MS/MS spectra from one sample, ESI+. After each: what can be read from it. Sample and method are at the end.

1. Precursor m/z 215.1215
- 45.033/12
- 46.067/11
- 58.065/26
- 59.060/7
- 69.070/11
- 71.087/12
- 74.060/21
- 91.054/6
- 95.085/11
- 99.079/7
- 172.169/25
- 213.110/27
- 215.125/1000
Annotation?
Fragments with one fitting formula: 74.060 C3H8NO+, 71.087 C5H11+, 69.070 C5H9+, 59.060 C2H7N2+, 58.065 C3H8N+, 45.033 C2H5O+. Formula: undetermined. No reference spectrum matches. RT = 14.5 min

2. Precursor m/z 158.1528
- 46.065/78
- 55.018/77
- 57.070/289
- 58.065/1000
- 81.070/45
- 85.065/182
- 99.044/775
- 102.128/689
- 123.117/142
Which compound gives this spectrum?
C9H20NO+; most likely C9H19NO as [M+H]+. No structure assigned. A better scan would help confirm this. RT = 14.5 min.
Chance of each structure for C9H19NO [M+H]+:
- 2,2,6,6-Tetramethyl-4-piperidinol, CC1(C)CC(O)CC(C)(C)N1, p=45%
- other, p=55%
Peak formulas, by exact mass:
- m/z 46.065 C2H8N+
- m/z 55.018 C3H3O+
- m/z 57.070 C4H9+
- m/z 58.065 C3H8N+
- m/z 81.070 C6H9+ (loss of C3H11NO)
- m/z 85.065 C5H9O+ (loss of C4H11N)
- m/z 102.128 C6H16N+ (loss of C3H4O)
- m/z 123.117 C9H15+ (loss of H2O + NH3)

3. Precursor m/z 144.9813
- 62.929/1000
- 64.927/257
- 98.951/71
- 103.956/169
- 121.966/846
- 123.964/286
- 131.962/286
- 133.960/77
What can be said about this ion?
Reads as inorganic or metal-containing ion. RT = 15.5 min

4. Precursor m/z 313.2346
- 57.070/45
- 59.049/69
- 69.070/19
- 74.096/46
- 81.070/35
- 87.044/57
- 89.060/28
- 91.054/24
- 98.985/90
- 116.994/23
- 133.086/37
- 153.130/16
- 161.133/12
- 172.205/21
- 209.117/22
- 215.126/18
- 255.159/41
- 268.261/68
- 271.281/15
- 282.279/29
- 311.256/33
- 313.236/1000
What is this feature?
Fragments with one fitting formula: 172.205 C11H26N+, 91.054 C7H7+, 89.060 C4H9O2+, 87.044 C4H7O2+, 81.070 C6H9+, 74.096 C4H12N+, 69.070 C5H9+, 59.049 C3H7O+, 57.070 C4H9+. Formula: undetermined. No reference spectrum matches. RT = 14.1 min

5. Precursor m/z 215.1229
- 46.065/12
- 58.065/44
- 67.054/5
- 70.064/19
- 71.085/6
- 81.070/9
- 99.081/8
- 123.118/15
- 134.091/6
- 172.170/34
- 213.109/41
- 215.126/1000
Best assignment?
Fragments with one fitting formula: 123.118 C9H15+, 99.081 C6H11O+, 81.070 C6H9+, 71.085 C5H11+, 67.054 C5H7+, 58.065 C3H8N+, 46.065 C2H8N+. Formula: undetermined. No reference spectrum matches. RT = 15.3 min

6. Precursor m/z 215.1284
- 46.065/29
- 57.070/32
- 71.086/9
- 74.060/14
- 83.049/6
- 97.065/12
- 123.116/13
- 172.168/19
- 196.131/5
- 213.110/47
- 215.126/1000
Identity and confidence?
Fragments with one fitting formula: 71.086 C5H11+, 57.070 C4H9+, 46.065 C2H8N+. Formula: undetermined. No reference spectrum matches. RT = 15.0 min

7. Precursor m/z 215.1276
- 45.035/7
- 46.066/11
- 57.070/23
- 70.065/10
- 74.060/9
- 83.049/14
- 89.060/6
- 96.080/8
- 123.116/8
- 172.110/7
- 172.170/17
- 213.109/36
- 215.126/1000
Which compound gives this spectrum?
Fragments with one fitting formula: 123.116 C9H15+, 89.060 C4H9O2+, 70.065 C4H8N+, 57.070 C4H9+, 46.066 C2H8N+, 45.035 C2H5O+. Formula: undetermined. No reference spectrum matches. RT = 14.3 min

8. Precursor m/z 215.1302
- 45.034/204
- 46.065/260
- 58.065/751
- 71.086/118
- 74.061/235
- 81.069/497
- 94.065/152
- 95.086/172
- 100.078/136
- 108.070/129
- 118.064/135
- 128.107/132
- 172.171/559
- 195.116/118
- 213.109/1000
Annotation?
Fragments with one fitting formula: 95.086 C7H11+, 94.065 C6H8N+, 71.086 C5H11+, 58.065 C3H8N+, 46.065 C2H8N+, 45.034 C2H5O+. Formula: undetermined. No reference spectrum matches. RT = 14.2 min

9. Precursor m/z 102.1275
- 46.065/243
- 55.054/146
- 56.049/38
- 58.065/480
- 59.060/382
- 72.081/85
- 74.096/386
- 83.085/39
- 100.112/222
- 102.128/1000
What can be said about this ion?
Tentatively Triethylamine, CCN(CC)CC or a related isomer (C6H15N, [M+H]+). RT = 14.9 min.
Chance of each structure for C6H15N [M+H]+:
- Triethylamine, CCN(CC)CC, p=24%
- other, p=76%
Peak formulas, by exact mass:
- m/z 46.065 C2H8N+ (loss of C4H8)
- m/z 55.054 C4H7+ (loss of C2H9N)
- m/z 58.065 C3H8N+ (loss of C3H8)
- m/z 72.081 C4H10N+ (loss of C2H6)
- m/z 74.096 C4H12N+ (loss of C2H4)
- m/z 102.128 C6H16N+ precursor

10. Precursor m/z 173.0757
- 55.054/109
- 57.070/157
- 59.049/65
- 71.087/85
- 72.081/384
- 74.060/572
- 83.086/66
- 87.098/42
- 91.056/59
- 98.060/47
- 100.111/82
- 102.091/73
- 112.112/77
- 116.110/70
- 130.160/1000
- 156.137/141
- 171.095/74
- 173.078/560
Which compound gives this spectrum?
Fragments with one fitting formula: 83.086 C6H11+, 74.060 C3H8NO+, 72.081 C4H10N+, 59.049 C3H7O+, 57.070 C4H9+, 55.054 C4H7+. Formula: undetermined. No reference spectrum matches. RT = 13.8 min

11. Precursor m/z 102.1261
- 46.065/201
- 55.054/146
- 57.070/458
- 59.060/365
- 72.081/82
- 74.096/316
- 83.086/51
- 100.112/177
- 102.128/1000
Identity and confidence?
C6H16N+; most likely C6H15N as [M+H]+. No structure assigned. RT = 15.0 min.
Chance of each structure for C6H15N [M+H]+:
- Triethylamine, CCN(CC)CC, p=30%
- N,N-dimethylbutylamine, CCCCN(C)C, p=19%
- other, p=51%
Peak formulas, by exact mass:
- m/z 46.065 C2H8N+ (loss of C4H8)
- m/z 55.054 C4H7+ (loss of C2H9N)
- m/z 57.070 C4H9+ (loss of C2H7N)
- m/z 72.081 C4H10N+ (loss of C2H6)
- m/z 74.096 C4H12N+ (loss of C2H4)
- m/z 102.128 C6H16N+ precursor

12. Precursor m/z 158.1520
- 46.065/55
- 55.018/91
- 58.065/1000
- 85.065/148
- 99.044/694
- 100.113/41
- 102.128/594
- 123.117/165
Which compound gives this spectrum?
Tentatively 2,2,6,6-Tetramethyl-4-piperidinol, CC1(C)CC(O)CC(C)(C)N1 (C9H19NO, [M+H]+). RT = 14.8 min.
Chance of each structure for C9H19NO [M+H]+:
- 2,2,6,6-Tetramethyl-4-piperidinol, CC1(C)CC(O)CC(C)(C)N1, p=54%
- other, p=46%
Peak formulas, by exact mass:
- m/z 46.065 C2H8N+
- m/z 55.018 C3H3O+
- m/z 58.065 C3H8N+
- m/z 85.065 C5H9O+ (loss of C4H11N)
- m/z 100.113 C6H14N+ (loss of C3H6O)
- m/z 102.128 C6H16N+ (loss of C3H4O)
- m/z 123.117 C9H15+ (loss of H2O + NH3)

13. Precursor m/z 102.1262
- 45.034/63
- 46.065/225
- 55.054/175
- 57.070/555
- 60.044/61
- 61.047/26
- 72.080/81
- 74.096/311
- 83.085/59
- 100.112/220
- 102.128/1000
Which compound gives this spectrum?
C6H16N+; most likely C6H15N as [M+H]+. No structure assigned. Likely class: Organonitrogen compounds. RT = 14.1 min.
Chance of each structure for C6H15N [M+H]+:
- Triethylamine, CCN(CC)CC, p=22%
- hexylamine, CCCCCCN, p=12%
- N,N-dimethylbutylamine, CCCCN(C)C, p=12%
- methanidyl(pentan-2-yl)azanium, [CH2-][NH2+]C(C)CCC, p=8%
- other, p=46%
Peak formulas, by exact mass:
- m/z 46.065 C2H8N+ (loss of C4H8)
- m/z 55.054 C4H7+ (loss of C2H9N)
- m/z 57.070 C4H9+ (loss of C2H7N)
- m/z 72.080 C4H10N+ (loss of C2H6)
- m/z 74.096 C4H12N+ (loss of C2H4)
- m/z 102.128 C6H16N+ precursor

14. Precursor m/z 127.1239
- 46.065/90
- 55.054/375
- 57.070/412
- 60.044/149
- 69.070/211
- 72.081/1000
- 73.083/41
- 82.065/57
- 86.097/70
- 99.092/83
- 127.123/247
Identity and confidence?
C7H15N2+; most likely C7H14N2 as [M+H]+. No structure assigned. RT = 13.7 min.
Peak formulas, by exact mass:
- m/z 46.065 C2H8N+ (loss of C5H7N)
- m/z 55.054 C4H7+ (loss of C3H8N2)
- m/z 57.070 C4H9+ (loss of C3H6N2)
- m/z 69.070 C5H9+ (loss of C2H6N2)
- m/z 72.081 C4H10N+ (loss of C3H5N)
- m/z 82.065 C5H8N+ (loss of C2H7N)
- m/z 86.097 C5H12N+ (loss of C2H3N)
- m/z 99.092 C5H11N2+ (loss of C2H4)
- m/z 127.123 C7H15N2+ precursor

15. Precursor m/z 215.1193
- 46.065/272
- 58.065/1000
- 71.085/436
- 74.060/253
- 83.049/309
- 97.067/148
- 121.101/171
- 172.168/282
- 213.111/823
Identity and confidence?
Fragments with one fitting formula: 74.060 C3H8NO+, 71.085 C5H11+, 46.065 C2H8N+. Formula: undetermined. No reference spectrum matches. RT = 14.3 min

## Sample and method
Sample origin: Taonia atomaria
Instrument: LCMS-qTOF
Preparation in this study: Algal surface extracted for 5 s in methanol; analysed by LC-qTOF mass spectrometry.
Material: algal surface extract
Extract: methanol, 5 s surface dip
Project: Taonia atomaria EMPREINTES project
